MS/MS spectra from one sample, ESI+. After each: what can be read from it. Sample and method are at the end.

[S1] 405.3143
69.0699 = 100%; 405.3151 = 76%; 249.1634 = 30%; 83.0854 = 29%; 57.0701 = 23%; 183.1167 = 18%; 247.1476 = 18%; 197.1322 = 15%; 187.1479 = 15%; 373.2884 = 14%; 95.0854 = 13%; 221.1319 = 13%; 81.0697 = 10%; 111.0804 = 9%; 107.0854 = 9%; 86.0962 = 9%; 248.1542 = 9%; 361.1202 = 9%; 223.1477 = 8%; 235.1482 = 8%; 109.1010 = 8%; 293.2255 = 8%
Tentative composition C29H41O+. Another ion of the same compound would help confirm this. Elutes at 8.9 min.
Peaks:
- 405.3151: C29H41O+ (precursor)
- 373.2884: C28H37+
- 293.2255: C22H29+
- 249.1634: C19H21+
- 247.1476: C19H19+
- 235.1482: C18H19+
- 223.1477: C17H19+
- 221.1319: C17H17+
- 197.1322: C15H17+
- 187.1479: C14H19+
- 183.1167: C14H15+
- 111.0804: C7H11O+
- 109.1010: C8H13+
- 107.0854: C8H11+
- 95.0854: C7H11+
- 83.0854: C6H11+
- 81.0697: C6H9+
- 69.0699: C5H9+
- 57.0701: C4H9+

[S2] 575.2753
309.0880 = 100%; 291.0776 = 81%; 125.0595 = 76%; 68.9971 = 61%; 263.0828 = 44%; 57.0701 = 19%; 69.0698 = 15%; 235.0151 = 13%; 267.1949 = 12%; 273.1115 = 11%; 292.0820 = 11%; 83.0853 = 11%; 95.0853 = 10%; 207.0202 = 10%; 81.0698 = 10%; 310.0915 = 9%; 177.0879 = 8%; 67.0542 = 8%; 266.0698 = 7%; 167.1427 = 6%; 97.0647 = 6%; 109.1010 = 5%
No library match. No formula scored well. Low-mass fragments fit 167.1427 C11H19O+, 125.0595 C7H9O2+, 109.1010 C8H13+, 97.0647 C6H9O+, 95.0853 C7H11+, 83.0853 C6H11+, 81.0698 C6H9+, 69.0698 C5H9+, 67.0542 C5H7+, 57.0701 C4H9+. Elutes at 9.0 min.

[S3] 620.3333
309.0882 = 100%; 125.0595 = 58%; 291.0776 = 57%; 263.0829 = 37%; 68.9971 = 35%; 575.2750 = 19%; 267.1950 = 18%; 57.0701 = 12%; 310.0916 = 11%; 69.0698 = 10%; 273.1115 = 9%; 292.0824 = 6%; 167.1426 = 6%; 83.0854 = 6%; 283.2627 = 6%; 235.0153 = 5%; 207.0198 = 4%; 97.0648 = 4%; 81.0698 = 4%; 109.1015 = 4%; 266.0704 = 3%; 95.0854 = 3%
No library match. Tentative formulas, best first: C33H51NO8P+ 0.41. Mass differences fit C2H7N to 575.2750. Low-mass fragments fit 167.1426 C11H19O+, 125.0595 C7H9O2+, 83.0854 C6H11+, 69.0698 C5H9+, 57.0701 C4H9+. Elutes at 9.0 min.

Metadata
Sample origin: Alternaria
MS platform: Q Exactive
Preparation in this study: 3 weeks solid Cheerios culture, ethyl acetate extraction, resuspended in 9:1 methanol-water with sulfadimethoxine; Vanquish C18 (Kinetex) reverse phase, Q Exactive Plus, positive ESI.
Time: 3 weeks
Method: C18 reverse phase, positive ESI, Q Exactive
Extract: ethyl acetate
Material: fungal culture extract
Study: Chemical and Genetic Fungal Diversity
